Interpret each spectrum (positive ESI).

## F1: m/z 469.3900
(81.0712, 14)
(85.0286, 21) = C4H5O2+
(95.0864, 29) = C7H11+
(109.1014, 13) = C8H13+
(119.0873, 17)
(121.1021, 24) = C9H13+
(125.0964, 19) = C8H13O+
(133.1021, 15) = C10H13+
(135.1180, 23) = C10H15+
(137.1333, 20) = C10H17+
(147.1163, 30) = C11H15+
(149.1339, 28)
(153.1280, 19) = C10H17O+
(159.1172, 13) = C12H15+
(161.1343, 22)
(163.1474, 21) = C12H19+
(175.1446, 17)
(189.1650, 15) = C14H21+
(223.1690, 13) = C14H23O2+
(245.2254, 17)
(291.2310, 58)
(292.2359, 16)
(349.3464, 18) = C24H45O+ (C4H8O4 lost)
(397.3472, 23) = C28H45O+ (H8O4 lost)
(415.3586, 100) = C28H47O2+ (3 H2O lost)
(416.3561, 39)
(433.3632, 34)
(434.3664, 15)
Assignment: Tentative composition C28H53O5+. It comes off at 8.9 min.

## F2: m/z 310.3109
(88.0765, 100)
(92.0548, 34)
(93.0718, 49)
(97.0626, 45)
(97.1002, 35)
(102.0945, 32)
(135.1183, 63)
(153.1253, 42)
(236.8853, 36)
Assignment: Tentative composition C20H40NO+. Some main peaks are unassigned, so the spectrum may be mixed. It comes off at 9.8 min.

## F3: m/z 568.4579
(81.0700, 5) = C6H9+
(102.0925, 8) = C5H12NO+
(123.1172, 21) = C9H15+
(311.2953, 33) = C20H39O2+
(312.3004, 5)
(368.3535, 100) = C23H46NO2+
(369.3550, 25)
(394.3703, 8)
(568.4576, 35) = C33H62NO6+ precursor
Assignment: Likely formula C33H61NO6 ([M+H]+, ion C33H62NO6+). It comes off at 8.4 min.
Candidates for C33H61NO6 [M+H]+, with the chance of each: 0.21 CCCCCCCCCCCCCCCCCC(=O)OCCN1C(C)(C)CC(OC(=O)CCC(=O)O)CC1(C)C (in silico); 0.79 not listed

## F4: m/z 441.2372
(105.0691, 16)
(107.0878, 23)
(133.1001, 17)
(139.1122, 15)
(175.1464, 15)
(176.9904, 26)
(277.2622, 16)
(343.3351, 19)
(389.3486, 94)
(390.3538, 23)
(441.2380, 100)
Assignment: Tentative composition C21H39NaO6P+. A better scan would help confirm this. It comes off at 8.2 min.

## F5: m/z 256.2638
(81.0718, 3)
(88.0765, 19) = C4H10NO+ (C12H24 lost)
(102.0922, 5) = C5H12NO+ (C11H22 lost)
(130.1242, 5)
(256.2635, 100) = C16H34NO+ precursor
Assignment: Tentatively Palmitamide, CCCCCCCCCCCCCCCC(N)=O or a related isomer (C16H33NO, [M+H]+). It comes off at 8.3 min.
Candidates for C16H33NO [M+H]+, with the chance of each: 0.38 Palmitamide, CCCCCCCCCCCCCCCC(N)=O; 0.15 N-dodecylbutanamide, CCCCCCCCCCCCNC(=O)CCC; 0.04 5-methyl-N-(7-methyloctyl)hexanamide, CC(C)CCCCCCNC(=O)CCCC(C)C; 0.43 not listed

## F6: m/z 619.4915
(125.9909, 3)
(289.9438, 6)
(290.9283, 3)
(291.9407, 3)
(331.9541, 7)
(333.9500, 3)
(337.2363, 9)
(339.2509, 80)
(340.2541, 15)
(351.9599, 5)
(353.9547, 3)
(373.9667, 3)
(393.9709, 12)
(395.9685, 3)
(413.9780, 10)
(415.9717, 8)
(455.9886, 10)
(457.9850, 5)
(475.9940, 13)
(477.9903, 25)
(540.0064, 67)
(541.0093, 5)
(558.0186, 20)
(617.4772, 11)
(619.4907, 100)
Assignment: Tentative composition C36H68NaO6+. This ion alone may not settle the call. It comes off at 9.8 min.

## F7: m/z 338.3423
(69.0707, 42) = C5H9+
(79.0535, 22) = C6H7+
(81.0701, 32) = C6H9+
(83.0865, 100) = C6H11+
(93.0703, 37) = C7H9+
(95.0856, 64) = C7H11+
(97.0650, 40) = C6H9O+
(97.1007, 82) = C7H13+
(100.0755, 56) = C5H10NO+
(107.0863, 54) = C8H11+
(109.1023, 49) = C8H13+
(111.0802, 44) = C7H11O+
(111.1173, 47) = C8H15+
(114.0921, 64) = C6H12NO+
(121.1016, 84) = C9H13+
(123.1166, 21) = C9H15+
(125.0967, 36) = C8H13O+
(128.1075, 37) = C7H14NO+
(135.1168, 89) = C10H15+
(139.1118, 27) = C9H15O+ (C13H29N lost)
(142.1233, 27) = C8H16NO+ (C14H28 lost)
(149.1338, 73)
(153.1276, 23) = C10H17O+ (C12H27N lost)
(163.1493, 42) = C12H19+ (C10H25NO lost)
(296.3312, 26) = C20H42N+ (C2H2O lost)
(303.3052, 45) = C22H39+ (H2O + NH3 lost)
(321.3168, 35) = C22H41O+ (NH3 lost)
(338.3420, 78) = C22H44NO+ precursor
Assignment: Likely formula C22H43NO ([M+H]+, ion C22H44NO+). Class: Fatty Acyls. It comes off at 9.7 min.

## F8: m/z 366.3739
(80.9496, 7)
(88.0767, 6) = C4H10NO+
(132.9858, 6)
(164.0469, 5)
(284.2962, 100) = C18H38NO+ (C6H10 lost)
(285.2961, 18)
(366.3752, 22) = C24H48NO+ precursor
Assignment: Composition C24H48NO+; not identified further. A better scan would help confirm this. It comes off at 10.1 min.
Candidates for C24H47NO [M+H]+, with the chance of each: 0.14 N-cyclohexyloctadecanamide, CCCCCCCCCCCCCCCCCC(=O)NC1CCCCC1; 0.03 N-(3-ethylcyclobutyl)octadecanamide, CCCCCCCCCCCCCCCCCC(=O)NC1CC(CC)C1; 0.83 not listed

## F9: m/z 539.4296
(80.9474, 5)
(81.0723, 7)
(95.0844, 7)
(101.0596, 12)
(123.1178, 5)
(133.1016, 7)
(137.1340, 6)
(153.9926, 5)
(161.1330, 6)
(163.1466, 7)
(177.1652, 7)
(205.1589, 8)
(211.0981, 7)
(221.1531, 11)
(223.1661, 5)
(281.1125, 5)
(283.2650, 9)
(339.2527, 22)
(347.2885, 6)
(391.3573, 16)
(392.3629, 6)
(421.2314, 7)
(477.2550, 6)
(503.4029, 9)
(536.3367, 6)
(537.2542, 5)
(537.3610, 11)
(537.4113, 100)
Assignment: Likely siloxane background ion. A better scan would help confirm this. It comes off at 8.8 min.

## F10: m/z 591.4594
(95.0849, 9) = C7H11+
(97.1024, 9)
(109.1024, 12)
(121.1008, 14) = C9H13+
(123.1175, 8) = C9H15+
(137.1322, 7) = C10H17+
(139.1108, 17)
(147.1145, 11)
(159.1174, 9) = C12H15+
(175.1456, 8)
(177.1655, 11)
(185.1165, 12) = C10H17O3+
(203.1277, 9) = C10H19O4+
(263.2393, 13)
(277.2154, 9)
(279.2328, 16) = C18H31O2+
(291.2284, 9)
(307.2276, 10) = C19H31O3+
(311.2182, 22)
(339.2509, 71) = C18H36NaO4+
(340.2483, 15)
(391.3558, 25) = C24H48NaO2+
(403.3632, 10)
(557.4494, 7)
(559.4718, 29)
(573.4532, 7)
(589.4455, 21)
(591.4617, 100) = C34H64NaO6+ precursor
Assignment: Tentative composition C34H64NaO6+. It comes off at 9.4 min.

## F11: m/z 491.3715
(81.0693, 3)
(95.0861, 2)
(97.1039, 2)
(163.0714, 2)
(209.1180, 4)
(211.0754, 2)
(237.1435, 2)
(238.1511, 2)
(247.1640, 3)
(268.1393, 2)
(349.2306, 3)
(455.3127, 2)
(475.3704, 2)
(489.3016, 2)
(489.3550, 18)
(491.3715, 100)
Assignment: Tentative composition C28H52NaO5+. This ion alone may not settle the call. It comes off at 8.9 min.

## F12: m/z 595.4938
(83.0867, 22) = C6H11+
(95.0852, 39) = C7H11+
(107.0867, 21) = C8H11+
(109.1014, 51) = C8H13+
(111.1171, 23) = C8H15+
(121.1015, 55) = C9H13+
(123.1161, 28) = C9H15+
(125.0961, 23) = C8H13O+
(135.1165, 28) = C10H15+
(137.1330, 22) = C10H17+
(139.1110, 63) = C9H15O+
(147.1169, 26) = C11H15+
(161.1329, 25) = C12H17+
(163.1483, 28) = C12H19+
(203.1282, 28) = C10H19O4+
(245.2248, 23)
(263.2383, 21) = C18H31O+
(277.2155, 28)
(279.2343, 47)
(293.2477, 32) = C19H33O2+
(391.3582, 100) = C26H47O2+
(405.3690, 22)
(435.3489, 47) = C27H47O4+ (C9H20O2 lost)
(541.4604, 33) = C36H61O3+ (3 H2O lost)
(559.4714, 78) = C36H63O4+ (2 H2O lost)
(560.4756, 40)
(577.4791, 25)
(593.4724, 38)
Assignment: Likely formula C36H66O6 ([M+H]+, ion C36H67O6+). It comes off at 9.5 min.

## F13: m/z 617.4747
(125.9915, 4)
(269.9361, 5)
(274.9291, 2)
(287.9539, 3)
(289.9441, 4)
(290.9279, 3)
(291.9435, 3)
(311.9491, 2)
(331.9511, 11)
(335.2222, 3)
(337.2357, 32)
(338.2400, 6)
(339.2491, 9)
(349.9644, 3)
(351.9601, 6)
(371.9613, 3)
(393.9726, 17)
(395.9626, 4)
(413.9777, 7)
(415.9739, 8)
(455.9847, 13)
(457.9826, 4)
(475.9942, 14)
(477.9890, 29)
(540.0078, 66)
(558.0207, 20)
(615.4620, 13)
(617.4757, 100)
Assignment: Tentative composition C36H66NaO6+. This ion alone may not settle the call. Some main peaks are unassigned, so the spectrum may be mixed. It comes off at 9.6 min.

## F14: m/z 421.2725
(95.0865, 14) = C7H11+
(97.1054, 4)
(98.9841, 34) = H4O4P+
(109.1021, 7) = C8H13+
(137.1320, 4)
(155.0105, 100) = C3H8O5P+
(235.0907, 5)
(351.2298, 7) = C17H36O5P+ (C4H6O lost)
(419.1535, 4)
Assignment: Likely formula C21H41O6P ([M+H]+, ion C21H42O6P+). It comes off at 9.0 min.

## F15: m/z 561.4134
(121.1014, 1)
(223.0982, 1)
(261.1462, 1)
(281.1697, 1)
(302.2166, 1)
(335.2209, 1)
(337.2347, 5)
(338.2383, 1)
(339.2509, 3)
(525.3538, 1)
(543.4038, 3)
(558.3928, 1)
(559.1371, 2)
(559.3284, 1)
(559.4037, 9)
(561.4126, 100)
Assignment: Losses from the precursor: H2O to 543.4038. By mass alone: 121.1014 C9H13+. It comes off at 8.9 min.

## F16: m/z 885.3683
(91.0549, 9) = C7H7+
(119.0859, 69) = C9H11+
(120.0893, 8)
(314.2012, 2)
(341.3108, 2)
(377.0564, 14) = C14H19O8P2+
(455.1039, 7)
(495.1434, 7)
(531.1381, 3)
(571.1664, 8)
(572.1671, 3)
(611.1970, 2)
(625.5210, 4)
(649.2114, 26) = C35H39O8P2+
(650.2156, 11)
(651.2239, 3)
(689.2444, 33)
(690.2467, 12)
(691.2546, 4) = C45H41O3P2+ (C8H18O5 lost)
(729.2755, 7) = C41H47O8P2+ (C12H12 lost)
(730.2747, 4)
(767.2888, 53) = C44H49O8P2+ (C9H10 lost)
(768.2914, 25)
(769.2996, 7) = C51H47O3P2+ (C2H12O5 lost)
(807.3228, 35) = C47H53O8P2+ (C6H6 lost)
(808.3273, 19) = C47H54O8P2+•
(809.3315, 7)
(885.3688, 100) = C53H59O8P2+ precursor
Assignment: [M+H]+ of C53H58O8P2; best candidate, uncertain: CC(C)(c1ccccc1)c1ccc(OP2(=O)OCC3(CO2)COP(=O)(Oc2ccc(C(C)(C)c4ccccc4)cc2C(C)(C)c2ccccc2)OC3)c(C(C)(C)c2ccccc2)c1. It comes off at 9.6 min.
Candidates for C53H58O8P2 [M+H]+, with the chance of each: 0.55 CC(C)(c1ccccc1)c1ccc(OP2(=O)OCC3(CO2)COP(=O)(Oc2ccc(C(C)(C)c4ccccc4)cc2C(C)(C)c2ccccc2)OC3)c(C(C)(C)c2ccccc2)c1; 0.45 not listed

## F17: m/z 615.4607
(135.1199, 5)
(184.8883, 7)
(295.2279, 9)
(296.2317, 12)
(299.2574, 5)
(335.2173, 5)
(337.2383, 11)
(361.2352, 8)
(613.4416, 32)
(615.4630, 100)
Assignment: Tentative composition C36H64NaO6+. It comes off at 9.3 min.

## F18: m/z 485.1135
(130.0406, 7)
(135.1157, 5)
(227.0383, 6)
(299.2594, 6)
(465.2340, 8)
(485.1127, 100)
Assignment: Tentative composition C23H21F3N2NaO3S+. This ion alone may not settle the call. It comes off at 8.3 min.

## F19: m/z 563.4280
(247.1677, 15) = C14H24NaO2+
(339.2513, 100) = C18H36NaO4+
(340.2567, 16)
(560.1292, 3)
(561.1291, 4)
(561.4147, 10)
(563.4286, 33) = C32H60NaO6+ precursor
Assignment: Tentative composition C32H60NaO6+. It comes off at 9.0 min.

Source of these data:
Organism: Homo sapiens
Acquired on: maXis
Sample: clinical group: HIV infection; method: C18 reverse phase, positive ESI, Bruker maXis Impact HD; material: blood plasma; extract: ethanol-water (9:1)
Project: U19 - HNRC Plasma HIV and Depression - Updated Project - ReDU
Tags: HNRC, Plasma, HIV, Depression
